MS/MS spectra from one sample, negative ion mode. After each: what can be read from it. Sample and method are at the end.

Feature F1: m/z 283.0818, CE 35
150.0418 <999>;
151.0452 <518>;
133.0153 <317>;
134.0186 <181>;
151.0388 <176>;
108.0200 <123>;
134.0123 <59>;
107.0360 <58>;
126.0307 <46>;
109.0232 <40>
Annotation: No formula scored well. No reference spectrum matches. The spectrum may be mixed. Elutes at 239 s.

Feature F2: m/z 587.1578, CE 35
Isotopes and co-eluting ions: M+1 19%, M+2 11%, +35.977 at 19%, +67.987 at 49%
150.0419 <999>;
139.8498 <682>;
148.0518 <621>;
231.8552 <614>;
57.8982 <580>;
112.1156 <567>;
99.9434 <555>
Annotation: Ion formula C20H24N10NaO10-; adduct and structure open. Another ion of the same compound would help confirm this. Much of the strong signal is not assigned to this ion. Elutes at 241 s.

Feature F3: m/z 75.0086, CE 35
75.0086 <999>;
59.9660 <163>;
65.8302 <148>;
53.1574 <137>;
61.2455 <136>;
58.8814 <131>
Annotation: Ion formula C2H3O3-; adduct and structure open. This scan alone may not settle the call. Elutes at 240 s.

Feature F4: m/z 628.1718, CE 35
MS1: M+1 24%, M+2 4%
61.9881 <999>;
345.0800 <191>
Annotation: No formula scored well. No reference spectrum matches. Elutes at 239 s.

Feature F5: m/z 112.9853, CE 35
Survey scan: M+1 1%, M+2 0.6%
68.9955 <999> = CF3-
Annotation: [M-H]- of C2HF3O2, probably Trifluoroacetic acid, O=C(O)C(F)(F)F. Class: Carboxylic acids and derivatives. Elutes at 243 s.
Chance of each structure for C2HF3O2 [M-H]-: Trifluoroacetic acid, O=C(O)C(F)(F)F (81%) | other (19%)

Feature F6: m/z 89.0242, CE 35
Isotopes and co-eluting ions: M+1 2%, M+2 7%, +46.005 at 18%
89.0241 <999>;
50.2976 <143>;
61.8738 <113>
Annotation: Ion formula C3H5O3-; adduct and structure open. May be an in-source fragment. Elutes at 239 s.

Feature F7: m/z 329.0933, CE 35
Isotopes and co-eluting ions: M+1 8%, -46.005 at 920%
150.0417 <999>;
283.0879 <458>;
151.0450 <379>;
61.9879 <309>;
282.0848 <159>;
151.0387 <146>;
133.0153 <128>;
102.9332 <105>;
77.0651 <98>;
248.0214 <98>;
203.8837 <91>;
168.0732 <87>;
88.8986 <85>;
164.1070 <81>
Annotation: Ion formula C11H14N5O7-; adduct and structure open. Class: Purine nucleosides. What was isolated is the M+1 isotope of that ion. Elutes at 242 s.

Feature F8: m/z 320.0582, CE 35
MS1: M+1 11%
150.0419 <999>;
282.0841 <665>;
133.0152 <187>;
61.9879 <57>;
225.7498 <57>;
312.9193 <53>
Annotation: [M+Cl]- of C10H13N5O5, probably Guanosine, Nc1nc2c(ncn2C2OC(CO)C(O)C2O)c(=O)[nH]1. What was isolated is the M+2 isotope of that ion. Elutes at 240 s.

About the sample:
Species: Vibrio cholerae
Mass spectrometer: Thermo Fusion Orbitrap
Study design: Vibrio cholerae wild type and mutants lacking (p)ppGpp synthesis/hydrolysis genes and/or dksA were profiled by untargeted metabolomics to understand increased beta-lactam sensitivity. Mutant metabolomes are compared with the wild type N16961 to find changes in cell wall and membrane metabolites.
Sample metadata: strain: N16961 background; method: rp neg; material: bacterial cells
Data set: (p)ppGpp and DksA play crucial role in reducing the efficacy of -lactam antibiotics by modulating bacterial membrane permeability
